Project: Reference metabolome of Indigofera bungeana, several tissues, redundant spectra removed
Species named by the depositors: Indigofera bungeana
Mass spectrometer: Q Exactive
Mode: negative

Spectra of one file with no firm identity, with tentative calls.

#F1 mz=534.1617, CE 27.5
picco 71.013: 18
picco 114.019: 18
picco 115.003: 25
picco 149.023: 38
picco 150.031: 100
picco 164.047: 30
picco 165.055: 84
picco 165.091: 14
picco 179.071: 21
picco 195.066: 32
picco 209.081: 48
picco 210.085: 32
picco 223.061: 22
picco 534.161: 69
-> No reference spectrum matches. Formula: undetermined. Low-mass fragments fit 150.031 C6H4N3O2-.

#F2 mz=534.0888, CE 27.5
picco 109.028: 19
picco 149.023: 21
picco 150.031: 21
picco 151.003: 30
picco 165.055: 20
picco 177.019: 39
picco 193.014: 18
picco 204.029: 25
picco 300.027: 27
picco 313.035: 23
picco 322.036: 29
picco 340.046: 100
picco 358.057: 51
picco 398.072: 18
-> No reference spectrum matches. Formula: undetermined. Losses from the precursor: C6H8O6 to 358.057. Low-mass fragments fit 150.031 C6H4N3O2-.

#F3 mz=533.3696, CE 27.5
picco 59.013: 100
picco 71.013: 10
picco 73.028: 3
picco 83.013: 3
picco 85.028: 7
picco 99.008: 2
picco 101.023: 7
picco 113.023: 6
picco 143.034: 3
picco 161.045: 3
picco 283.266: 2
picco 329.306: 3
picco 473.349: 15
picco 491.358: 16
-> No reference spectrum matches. Formula: undetermined. Losses from the precursor: C2H2O to 491.358, C2H4O2 to 473.349.

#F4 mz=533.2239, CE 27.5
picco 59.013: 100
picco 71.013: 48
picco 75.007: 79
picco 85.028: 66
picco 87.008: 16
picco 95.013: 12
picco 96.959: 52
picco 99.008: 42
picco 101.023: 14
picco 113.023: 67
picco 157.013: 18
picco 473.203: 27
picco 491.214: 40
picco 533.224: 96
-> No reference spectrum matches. Formula: undetermined. Losses from the precursor: C2H2O to 491.214, C2H4O2 to 473.203.

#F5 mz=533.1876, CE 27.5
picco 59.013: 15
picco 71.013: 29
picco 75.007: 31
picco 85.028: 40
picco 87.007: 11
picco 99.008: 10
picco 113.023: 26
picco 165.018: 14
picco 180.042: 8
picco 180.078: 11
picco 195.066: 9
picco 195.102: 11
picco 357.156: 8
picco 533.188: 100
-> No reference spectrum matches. Formula: undetermined. Losses from the precursor: C6H8O6 to 357.156.

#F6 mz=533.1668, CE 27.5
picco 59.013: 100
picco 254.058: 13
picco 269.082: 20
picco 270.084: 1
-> Best ion formula, uncertain: C26H29O12-.

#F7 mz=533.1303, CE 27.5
picco 59.012: 20
picco 71.013: 4
picco 96.959: 4
picco 101.023: 2
picco 149.023: 9
picco 227.071: 3
picco 239.034: 4
picco 255.066: 17 "C15H11O4-"
picco 267.030: 2
picco 268.037: 19 "C15H8O5-•"
picco 296.032: 57
picco 297.035: 5
picco 311.056: 100 "C17H11O6-"
picco 312.060: 8
-> Likely formula C23H22O11 ([M+CH3COO]-, ion C25H25O13-). Estimated probability 0.74.

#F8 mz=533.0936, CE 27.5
picco 57.033: 11
picco 59.013: 18
picco 99.044: 12
picco 101.023: 8
picco 125.023: 7
picco 227.035: 25 "C13H7O4-"
picco 229.051: 9 "C13H9O4-"
picco 255.030: 60
picco 256.034: 8
picco 284.033: 83 "C15H8O6-•"
picco 285.040: 100 "C15H9O6-"
picco 286.044: 6
picco 353.103: 8 "C20H17O6-"
picco 489.103: 38 "C23H21O12- loss of CO2"
-> Tentatively UNII-Y21Y84KXUM, O=C(O)CC(=O)OCC1OC(Oc2c(-c3ccc(O)cc3)oc3cc(O)cc(O)c3c2=O)C(O)C(O)C1O or a related isomer (C24H22O14, [M-H]-). Likely class: Flavonoids. Estimated probability 0.52.
Candidates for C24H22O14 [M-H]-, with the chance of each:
UNII-Y21Y84KXUM, O=C(O)CC(=O)OCC1OC(Oc2c(-c3ccc(O)cc3)oc3cc(O)cc(O)c3c2=O)C(O)C(O)C1O: 35%
O=C(O)CC(=O)OC1C(CO)OC(Oc2c(-c3ccc(O)cc3)oc3cc(O)cc(O)c3c2=O)C(O)C1O: 8%
O=C(O)CC(=O)OC1C(O)C(CO)OC(Oc2c(-c3ccc(O)cc3)oc3cc(O)cc(O)c3c2=O)C1O: 7%
something else: 50%

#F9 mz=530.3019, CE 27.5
picco 78.958: 19
picco 96.959: 1
picco 152.995: 4
picco 168.042: 2
picco 224.069: 8
picco 242.079: 1
picco 255.233: 100 "C16H31O2-"
picco 256.236: 8
picco 480.309: 52
picco 481.313: 8
picco 530.303: 1 "precursor"
-> Probably LPC 16:0, C24H50NO7P, as [M+Cl]-. Estimated probability 0.85.

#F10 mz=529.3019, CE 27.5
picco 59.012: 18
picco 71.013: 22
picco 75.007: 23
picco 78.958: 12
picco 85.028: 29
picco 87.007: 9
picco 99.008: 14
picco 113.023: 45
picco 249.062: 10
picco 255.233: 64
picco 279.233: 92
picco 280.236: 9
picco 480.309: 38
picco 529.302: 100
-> Likely formula C27H46O10 ([M-H]-, ion C27H45O10-).

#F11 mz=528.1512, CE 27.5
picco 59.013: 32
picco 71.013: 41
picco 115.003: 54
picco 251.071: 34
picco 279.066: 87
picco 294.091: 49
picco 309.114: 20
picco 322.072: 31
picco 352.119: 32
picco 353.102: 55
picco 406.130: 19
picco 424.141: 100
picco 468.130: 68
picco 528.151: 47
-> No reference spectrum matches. Formula: undetermined. Losses from the precursor: C2H4O2 to 468.130, C6H8O6 to 352.119.

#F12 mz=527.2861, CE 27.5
picco 59.013: 7
picco 71.013: 4
picco 89.023: 3
picco 101.023: 4
picco 111.080: 7
picco 113.023: 2
picco 195.139: 4 "C12H19O2-"
picco 247.207: 3
picco 253.093: 16 "C9H17O8-"
picco 263.201: 3
picco 273.186: 3
picco 291.197: 100 "C18H27O3-"
picco 292.200: 9
picco 527.285: 2 "precursor"
-> Likely formula C27H44O10 ([M-H]-, ion C27H43O10-). Likely class: Fatty Acyls. Estimated probability 0.86.

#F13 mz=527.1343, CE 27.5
picco 369.076: 3 "C23H13O5-"
picco 383.092: 3 "C24H15O5-"
picco 397.071: 6 "C24H13O6-"
picco 411.088: 12 "C25H15O6-"
picco 421.072: 14
picco 422.079: 4 "C26H14O6-•"
picco 439.078: 4
picco 441.099: 5 "C26H17O7- loss of C4H6O2"
picco 455.114: 8 "C27H19O7- loss of C3H4O2"
picco 465.099: 9 "C28H17O7- loss of C2H6O2"
picco 466.104: 4
picco 483.107: 8
picco 509.124: 11 "C30H21O8- loss of H2O"
picco 527.135: 100 "precursor"
-> Likely formula C30H24O9 ([M-H]-, ion C30H23O9-). Estimated probability 0.84.
Candidates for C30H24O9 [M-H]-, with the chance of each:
Chrysoaphin-sl-1, CC1OC(C)C2OC3=CC(=O)c4c(O)c5c6c7c8c9c(c(O)c1c2c9c3c47)C(=O)CC8(O)OC6C(C)OC5C: 32%
something else: 68%

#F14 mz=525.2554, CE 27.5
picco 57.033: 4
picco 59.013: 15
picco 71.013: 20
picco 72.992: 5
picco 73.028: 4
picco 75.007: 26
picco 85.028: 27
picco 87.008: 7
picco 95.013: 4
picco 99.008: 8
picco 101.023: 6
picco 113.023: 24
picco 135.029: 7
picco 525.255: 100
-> Likely formula C23H42O13 ([M-H]-, ion C23H41O13-).

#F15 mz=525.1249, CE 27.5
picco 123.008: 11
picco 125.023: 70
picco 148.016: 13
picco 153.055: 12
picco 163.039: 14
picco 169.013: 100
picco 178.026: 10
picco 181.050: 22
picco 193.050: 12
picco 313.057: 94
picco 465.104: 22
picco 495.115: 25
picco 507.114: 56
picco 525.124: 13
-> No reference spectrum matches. Formula: undetermined. Losses from the precursor: H2O to 507.114, CH2O to 495.115, C2H4O2 to 465.104.

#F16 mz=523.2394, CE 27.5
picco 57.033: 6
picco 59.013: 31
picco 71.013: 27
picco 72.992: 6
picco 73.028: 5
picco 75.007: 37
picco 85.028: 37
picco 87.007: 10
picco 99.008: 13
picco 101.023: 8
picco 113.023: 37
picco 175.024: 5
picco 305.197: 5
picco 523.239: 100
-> Likely formula C23H40O13 ([M-H]-, ion C23H39O13-).

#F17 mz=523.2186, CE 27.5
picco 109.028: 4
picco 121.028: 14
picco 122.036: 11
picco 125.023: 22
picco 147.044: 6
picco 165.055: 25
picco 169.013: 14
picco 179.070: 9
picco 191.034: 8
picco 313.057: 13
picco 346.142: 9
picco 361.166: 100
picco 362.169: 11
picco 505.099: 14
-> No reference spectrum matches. Formula: undetermined. Losses from the precursor: C6H10O5 to 361.166. Low-mass fragments fit 122.036 C5H4N3O-.

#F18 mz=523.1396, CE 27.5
picco 59.012: 7
picco 237.055: 7 "C15H9O3-"
picco 250.063: 10 "C16H10O3-•"
picco 265.051: 17 "C16H9O4-"
picco 280.074: 6 "C17H12O4-•"
picco 293.045: 7 "C17H9O5-"
picco 329.082: 6 "C21H13O4-"
picco 386.080: 39 "C23H14O6-•"
picco 387.086: 23
picco 399.128: 7
picco 401.066: 20 "C23H13O7-"
picco 416.090: 56 "C24H16O7-•"
picco 417.096: 23
picco 523.139: 100 "precursor"
-> Best ion formula, uncertain: C31H23O8-. Estimated probability 0.56.

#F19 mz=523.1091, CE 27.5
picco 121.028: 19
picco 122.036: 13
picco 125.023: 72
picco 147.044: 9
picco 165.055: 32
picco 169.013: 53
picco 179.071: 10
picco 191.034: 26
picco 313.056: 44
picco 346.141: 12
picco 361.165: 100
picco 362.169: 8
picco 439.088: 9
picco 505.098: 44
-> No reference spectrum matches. Formula: undetermined. Losses from the precursor: H2O to 505.098. Low-mass fragments fit 122.036 C5H4N3O-.

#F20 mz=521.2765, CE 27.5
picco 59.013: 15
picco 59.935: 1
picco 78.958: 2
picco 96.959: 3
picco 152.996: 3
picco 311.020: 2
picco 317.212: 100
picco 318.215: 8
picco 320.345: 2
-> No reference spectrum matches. Ranked ion formulas (unconfirmed): C29H37N4O5- 0.13.

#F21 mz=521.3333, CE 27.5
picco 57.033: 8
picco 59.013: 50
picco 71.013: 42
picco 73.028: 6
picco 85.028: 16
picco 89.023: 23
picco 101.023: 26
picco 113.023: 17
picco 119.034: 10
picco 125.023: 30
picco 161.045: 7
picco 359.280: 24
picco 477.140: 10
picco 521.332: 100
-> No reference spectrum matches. Ranked ion formulas (unconfirmed): C27H45N4O6- 0.13. Losses from the precursor: C6H10O5 to 359.280.

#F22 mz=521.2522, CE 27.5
picco 59.013: 5
picco 78.958: 51
picco 96.968: 4
picco 152.995: 71 "C3H6O5P-"
picco 161.023: 3
picco 171.006: 5 "C3H8O6P-"
picco 195.138: 17 "C12H19O2-"
picco 223.133: 10 "C13H19O3-"
picco 227.033: 6 "C6H12O7P-"
picco 275.202: 5 "C18H27O2-"
picco 293.212: 86 "C18H29O3-"
picco 294.216: 9
picco 429.205: 3
picco 521.252: 100 "precursor"
-> Tentatively the lipid LPG 18:3;O (C24H43O10P, [M-H]-). Estimated probability 0.89.

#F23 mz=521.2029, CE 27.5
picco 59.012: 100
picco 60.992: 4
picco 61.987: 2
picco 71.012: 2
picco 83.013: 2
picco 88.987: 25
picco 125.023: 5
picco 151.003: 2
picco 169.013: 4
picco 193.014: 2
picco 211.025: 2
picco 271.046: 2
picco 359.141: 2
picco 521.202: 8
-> Best ion formula, uncertain: C26H33O11-.

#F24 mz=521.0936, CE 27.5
picco 124.016: 3
picco 125.023: 5 "C6H5O3-"
picco 151.003: 7
picco 178.998: 7
picco 214.027: 8
picco 242.022: 6
picco 243.029: 5 "C13H7O5-"
picco 259.025: 7 "C13H7O6-"
picco 270.017: 7
picco 271.025: 42
picco 287.020: 24
picco 316.022: 100 "C15H8O8-•"
picco 317.029: 18
picco 521.093: 56 "precursor"
-> Tentatively Myricetin 3-(6-acetylgalactoside), CC(=O)OCC1OC(Oc2c(-c3cc(O)c(O)c(O)c3)oc3cc(O)cc(O)c3c2=O)C(O)C(O)C1O or a related isomer (C23H22O14, [M-H]-). Likely class: Flavonoids. Estimated probability 0.51.

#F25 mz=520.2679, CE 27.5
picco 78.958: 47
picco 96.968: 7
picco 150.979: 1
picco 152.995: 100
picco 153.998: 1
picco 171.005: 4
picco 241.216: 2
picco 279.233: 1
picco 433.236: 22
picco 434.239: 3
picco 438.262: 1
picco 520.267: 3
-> Best ion formula, uncertain: C24H43NO9P-. The call may need more than this one scan.

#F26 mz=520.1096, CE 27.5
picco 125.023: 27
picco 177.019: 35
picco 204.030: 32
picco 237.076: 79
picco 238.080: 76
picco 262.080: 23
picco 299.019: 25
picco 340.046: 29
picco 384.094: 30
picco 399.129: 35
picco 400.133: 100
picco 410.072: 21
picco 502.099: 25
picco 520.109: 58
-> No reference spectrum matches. Formula: undetermined. Losses from the precursor: H2O to 502.099, C6H12O6 to 340.046.

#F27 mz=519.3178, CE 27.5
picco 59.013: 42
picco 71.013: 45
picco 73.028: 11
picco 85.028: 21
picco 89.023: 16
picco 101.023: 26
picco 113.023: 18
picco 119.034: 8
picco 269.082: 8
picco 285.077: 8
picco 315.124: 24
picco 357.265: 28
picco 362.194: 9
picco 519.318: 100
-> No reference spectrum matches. Ranked ion formulas (unconfirmed): C27H43N4O6- 0.13. Losses from the precursor: C6H10O5 to 357.265.

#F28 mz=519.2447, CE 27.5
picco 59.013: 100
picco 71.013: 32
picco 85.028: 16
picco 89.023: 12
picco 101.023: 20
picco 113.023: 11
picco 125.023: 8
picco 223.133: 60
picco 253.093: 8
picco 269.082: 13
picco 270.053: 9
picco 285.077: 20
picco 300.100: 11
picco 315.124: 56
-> Best ion formula, uncertain: C24H39O12-. The call may need more than this one scan.

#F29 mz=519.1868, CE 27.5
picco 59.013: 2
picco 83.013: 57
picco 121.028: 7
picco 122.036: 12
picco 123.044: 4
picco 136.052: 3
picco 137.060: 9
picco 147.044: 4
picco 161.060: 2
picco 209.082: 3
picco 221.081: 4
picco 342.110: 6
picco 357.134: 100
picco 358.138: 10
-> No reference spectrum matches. Formula: undetermined. Losses from the precursor: C6H10O5 to 357.134. Low-mass fragments fit 122.036 C5H4N3O-.
